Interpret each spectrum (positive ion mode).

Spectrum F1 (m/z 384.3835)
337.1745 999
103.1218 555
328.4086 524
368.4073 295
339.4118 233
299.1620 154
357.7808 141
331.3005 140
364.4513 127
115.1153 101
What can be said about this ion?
Ion formula probably C24H50NO2+. Much of the strong signal is not assigned to this ion. Retention 2494 s.

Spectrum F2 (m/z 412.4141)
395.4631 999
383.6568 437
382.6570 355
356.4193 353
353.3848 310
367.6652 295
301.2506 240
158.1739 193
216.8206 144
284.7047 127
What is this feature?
Ion formula C26H54NO2+; adduct and structure open. A better scan would help confirm this. Much of the strong signal is not assigned to this ion. Retention 2522 s.

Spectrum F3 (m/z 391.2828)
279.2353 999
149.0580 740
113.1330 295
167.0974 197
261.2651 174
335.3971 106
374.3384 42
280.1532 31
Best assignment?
Ion formula probably C24H39O4+. A better scan would help confirm this. Much of the strong signal is not assigned to this ion. Retention 2444 s.

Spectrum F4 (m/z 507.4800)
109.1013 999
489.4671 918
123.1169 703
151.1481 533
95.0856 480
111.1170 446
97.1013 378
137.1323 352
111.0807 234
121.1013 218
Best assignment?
Small ions: 151.1481 C11H19+, 137.1323 C10H17+, 123.1169 C9H15+, 121.1013 C9H13+, 111.1170 C8H15+, 111.0807 C7H11O+, 109.1013 C8H13+, 97.1013 C7H13+, 95.0856 C7H11+. No formula scored well. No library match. Retention 2501 s.

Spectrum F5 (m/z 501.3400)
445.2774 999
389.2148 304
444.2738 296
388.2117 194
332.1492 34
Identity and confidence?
Losses from the precursor: C4H8 to 445.2774. Formula candidates: C27H49O8+, score 0.39. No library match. Retention 2495 s.

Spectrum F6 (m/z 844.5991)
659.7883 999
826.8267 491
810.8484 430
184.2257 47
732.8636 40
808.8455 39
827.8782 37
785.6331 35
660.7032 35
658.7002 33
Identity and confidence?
Ion formula probably C46H87NO10P+. A better scan would help confirm this. Much of the strong signal is not assigned to this ion. Retention 2459 s.

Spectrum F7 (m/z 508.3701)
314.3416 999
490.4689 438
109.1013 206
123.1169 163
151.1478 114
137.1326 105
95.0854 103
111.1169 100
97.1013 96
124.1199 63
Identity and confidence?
Small ions: 151.1478 C11H19+, 137.1326 C10H17+, 123.1169 C9H15+, 111.1169 C8H15+, 109.1013 C8H13+, 97.1013 C7H13+, 95.0854 C7H11+. No formula scored well. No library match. Retention 2499 s.

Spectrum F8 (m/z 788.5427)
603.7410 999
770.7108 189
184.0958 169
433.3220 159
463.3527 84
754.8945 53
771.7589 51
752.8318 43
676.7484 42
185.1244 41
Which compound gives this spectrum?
Ion formula probably C42H79NO10P+. A better scan would help confirm this. Much of the strong signal is not assigned to this ion. Retention 2490 s.

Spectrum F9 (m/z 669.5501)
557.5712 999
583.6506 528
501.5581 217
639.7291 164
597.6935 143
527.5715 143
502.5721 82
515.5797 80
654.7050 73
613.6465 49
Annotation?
Reads as inorganic or metal-containing ion. Retention 2445 s.

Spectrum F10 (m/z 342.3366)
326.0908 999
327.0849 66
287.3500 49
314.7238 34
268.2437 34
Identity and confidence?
Ion formula probably C21H44NO2+. A better scan would help confirm this. Much of the strong signal is not assigned to this ion. Retention 2498 s.

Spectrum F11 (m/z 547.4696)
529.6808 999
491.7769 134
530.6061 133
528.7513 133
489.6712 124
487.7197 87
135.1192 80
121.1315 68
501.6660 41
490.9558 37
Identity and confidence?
Ion formula C35H63O4+; adduct and structure open. A better scan would help confirm this. Retention 2448 s.

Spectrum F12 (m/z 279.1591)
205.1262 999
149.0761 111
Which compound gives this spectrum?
Ion formula probably C16H23O4+. Much of the strong signal is not assigned to this ion. Retention 2494 s.

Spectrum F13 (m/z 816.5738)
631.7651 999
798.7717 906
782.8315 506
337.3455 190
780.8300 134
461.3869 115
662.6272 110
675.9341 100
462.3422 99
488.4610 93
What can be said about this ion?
Ion formula probably C44H83NO10P+. A better scan would help confirm this. Much of the strong signal is not assigned to this ion. Retention 2506 s.

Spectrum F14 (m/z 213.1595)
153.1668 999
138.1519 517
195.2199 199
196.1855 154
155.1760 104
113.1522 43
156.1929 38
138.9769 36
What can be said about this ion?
Ion formula probably C11H21N2O2+. Much of the strong signal is not assigned to this ion. Retention 2481 s.

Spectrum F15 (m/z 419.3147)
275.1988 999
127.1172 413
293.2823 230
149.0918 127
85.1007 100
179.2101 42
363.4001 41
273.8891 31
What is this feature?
Ion formula C26H43O4+; adduct and structure open. A better scan would help confirm this. Retention 2462 s.

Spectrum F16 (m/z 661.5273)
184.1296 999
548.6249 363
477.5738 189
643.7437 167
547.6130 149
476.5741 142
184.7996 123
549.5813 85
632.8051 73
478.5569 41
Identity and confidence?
Reads as inorganic or metal-containing ion. Retention 2521 s.

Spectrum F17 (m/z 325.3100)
97.1012 999 C7H13+
123.1169 833 C9H15+
111.1171 765 C8H15+
95.0855 726 C7H11+
289.2883 698 C21H37+ loss of 2 H2O
307.2986 682 C21H39O+ loss of H2O
109.1011 682 C8H13+
163.1483 471 C12H19+
135.1166 411 C10H15+
137.1319 352 C10H17+
Identity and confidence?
Ion C21H41O2+, likely [M+H]+ of C21H40O2; structure open. Retention 2506 s.

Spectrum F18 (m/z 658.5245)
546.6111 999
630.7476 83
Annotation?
Reads as inorganic or metal-containing ion. A better scan would help confirm this. Retention 2510 s.

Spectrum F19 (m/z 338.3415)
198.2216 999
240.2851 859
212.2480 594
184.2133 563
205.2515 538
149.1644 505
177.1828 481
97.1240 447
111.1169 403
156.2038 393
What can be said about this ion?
Ion formula probably C22H44NO+. Much of the strong signal is not assigned to this ion. Retention 2483 s.

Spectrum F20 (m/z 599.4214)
543.3594 999 C33H52O4P+ loss of C4H8
487.2970 898 C29H44O4P+
599.4227 433 C37H60O4P+ precursor
431.2342 100 C25H36O4P+
314.3416 70
286.3102 68
What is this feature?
Ion C37H60O4P+, likely [M+H]+ of C37H59O4P; structure open. Retention 2511 s.

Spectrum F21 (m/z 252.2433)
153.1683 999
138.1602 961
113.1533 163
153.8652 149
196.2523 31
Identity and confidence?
Ion formula C15H30N3+; adduct and structure open. A better scan would help confirm this. Much of the strong signal is not assigned to this ion. Retention 2467 s.

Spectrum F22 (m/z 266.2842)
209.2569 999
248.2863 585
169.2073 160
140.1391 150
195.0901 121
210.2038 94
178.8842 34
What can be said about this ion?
Ion formula probably C18H36N+. A better scan would help confirm this. Much of the strong signal is not assigned to this ion. Retention 2503 s.

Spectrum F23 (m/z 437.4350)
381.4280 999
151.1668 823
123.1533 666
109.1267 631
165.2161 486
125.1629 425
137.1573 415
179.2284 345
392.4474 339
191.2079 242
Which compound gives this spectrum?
Ion formula C29H57O2+; adduct and structure open. A better scan would help confirm this. Much of the strong signal is not assigned to this ion. Retention 2468 s.

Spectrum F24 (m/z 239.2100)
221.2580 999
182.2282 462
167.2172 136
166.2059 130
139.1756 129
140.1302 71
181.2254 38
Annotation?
Ion formula C14H27N2O+; adduct and structure open. A better scan would help confirm this. Much of the strong signal is not assigned to this ion. Retention 2491 s.

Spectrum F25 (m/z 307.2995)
307.2988 999 C21H39O+ precursor
289.2890 240 C21H37+ loss of H2O
97.1013 127 C7H13+
95.0857 121 C7H11+
109.1013 109 C8H13+
111.1169 88 C8H15+
135.1168 76 C10H15+
123.1169 73 C9H15+
138.1277 64
121.1012 62 C9H13+
Identity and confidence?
Ion formula C21H39O+; adduct and structure open. Retention 2512 s.

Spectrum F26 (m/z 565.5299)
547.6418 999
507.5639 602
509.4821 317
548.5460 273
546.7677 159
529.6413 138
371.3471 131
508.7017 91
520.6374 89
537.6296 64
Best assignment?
Reads as inorganic or metal-containing ion. Retention 2474 s.

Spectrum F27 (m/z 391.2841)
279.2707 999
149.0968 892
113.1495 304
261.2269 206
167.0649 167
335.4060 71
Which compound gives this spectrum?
Ion formula probably C24H39O4+. Retention 2504 s.

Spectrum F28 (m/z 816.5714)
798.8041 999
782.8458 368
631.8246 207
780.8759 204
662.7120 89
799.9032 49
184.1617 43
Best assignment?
Ion formula probably C44H83NO10P+. A better scan would help confirm this. Much of the strong signal is not assigned to this ion. Retention 2444 s.

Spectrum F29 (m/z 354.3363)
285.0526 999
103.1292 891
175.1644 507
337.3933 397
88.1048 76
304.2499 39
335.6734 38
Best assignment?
Ion formula probably C22H44NO2+. A better scan would help confirm this. Much of the strong signal is not assigned to this ion. Retention 2483 s.

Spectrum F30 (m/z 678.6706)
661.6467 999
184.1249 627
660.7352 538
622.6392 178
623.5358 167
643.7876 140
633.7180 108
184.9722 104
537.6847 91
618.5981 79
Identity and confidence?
Reads as inorganic or metal-containing ion. Retention 2449 s.

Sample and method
Organism: Homo sapiens
Mass spectrometer: LTQ Orbitrap Velos
Method: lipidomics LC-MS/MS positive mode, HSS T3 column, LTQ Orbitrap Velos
Time: 24 h
Treatment: icMERS-CoV infection
Material: primary human airway epithelial cells
Study: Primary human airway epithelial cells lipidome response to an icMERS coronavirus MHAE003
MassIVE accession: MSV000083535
